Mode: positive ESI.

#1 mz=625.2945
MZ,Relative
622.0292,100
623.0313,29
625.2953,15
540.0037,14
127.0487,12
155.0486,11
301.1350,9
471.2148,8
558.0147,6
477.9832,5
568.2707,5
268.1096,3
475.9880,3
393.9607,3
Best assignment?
Tentative composition C29H42N6NaO8+. This spectrum alone may not be enough to confirm it. Some main peaks are unassigned, so the spectrum may be mixed. Elutes at 64 s.

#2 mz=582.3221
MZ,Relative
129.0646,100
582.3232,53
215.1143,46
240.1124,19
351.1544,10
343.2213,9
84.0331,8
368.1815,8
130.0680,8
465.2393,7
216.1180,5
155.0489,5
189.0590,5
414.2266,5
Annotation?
Ranked ion formulas (unconfirmed): C29H48N3O7S+ (score 0.35, explains 97%). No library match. Elutes at 138 s.

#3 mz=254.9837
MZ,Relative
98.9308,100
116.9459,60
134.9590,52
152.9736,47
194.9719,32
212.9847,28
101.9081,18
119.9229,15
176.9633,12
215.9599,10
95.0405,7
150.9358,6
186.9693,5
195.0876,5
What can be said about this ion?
Reads as inorganic or metal-containing ion. Estimated probability 0.80. Elutes at 283 s.

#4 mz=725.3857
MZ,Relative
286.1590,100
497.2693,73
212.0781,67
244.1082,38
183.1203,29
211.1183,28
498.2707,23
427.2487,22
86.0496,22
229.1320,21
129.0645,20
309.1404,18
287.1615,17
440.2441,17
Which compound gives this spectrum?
Formula: undetermined. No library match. Elutes at 183 s.

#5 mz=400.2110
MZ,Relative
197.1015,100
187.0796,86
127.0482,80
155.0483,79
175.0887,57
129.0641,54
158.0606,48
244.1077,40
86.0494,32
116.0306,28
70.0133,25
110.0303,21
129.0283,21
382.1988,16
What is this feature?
Mass differences fit H2O to 382.1988. Formula: undetermined. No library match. Elutes at 122 s.

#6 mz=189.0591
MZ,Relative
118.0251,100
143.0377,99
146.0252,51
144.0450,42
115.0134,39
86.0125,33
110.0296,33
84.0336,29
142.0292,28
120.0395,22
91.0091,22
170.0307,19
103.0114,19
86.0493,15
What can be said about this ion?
Formula: undetermined. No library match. Elutes at 68 s.

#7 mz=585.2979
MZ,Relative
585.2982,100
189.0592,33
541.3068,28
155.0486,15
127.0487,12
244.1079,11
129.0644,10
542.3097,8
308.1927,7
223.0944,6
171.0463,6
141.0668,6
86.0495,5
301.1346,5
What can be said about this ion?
Mass differences fit CO2 to 541.3068. Formula: undetermined. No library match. Elutes at 148 s.

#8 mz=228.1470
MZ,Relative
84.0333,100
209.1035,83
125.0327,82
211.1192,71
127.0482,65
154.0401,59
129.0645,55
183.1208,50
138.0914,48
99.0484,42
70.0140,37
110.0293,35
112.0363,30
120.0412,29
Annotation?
Mass differences fit NH3 to 211.1192. Formula: undetermined. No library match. Elutes at 37 s.

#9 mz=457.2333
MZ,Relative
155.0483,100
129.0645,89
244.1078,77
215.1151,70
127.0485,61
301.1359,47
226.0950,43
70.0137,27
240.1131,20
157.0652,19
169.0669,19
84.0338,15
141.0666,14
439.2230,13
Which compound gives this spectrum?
Mass differences fit H2O to 439.2230. Formula: undetermined. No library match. Elutes at 127 s.

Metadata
Instrument: impact HD
Study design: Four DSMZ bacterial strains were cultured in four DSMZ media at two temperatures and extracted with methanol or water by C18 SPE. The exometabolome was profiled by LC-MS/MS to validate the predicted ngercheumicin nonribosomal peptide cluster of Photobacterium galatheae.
Extract: methanol
Medium: DSMZ medium 1
Setting: growth temperature 28 C
Run type: medium control
Project: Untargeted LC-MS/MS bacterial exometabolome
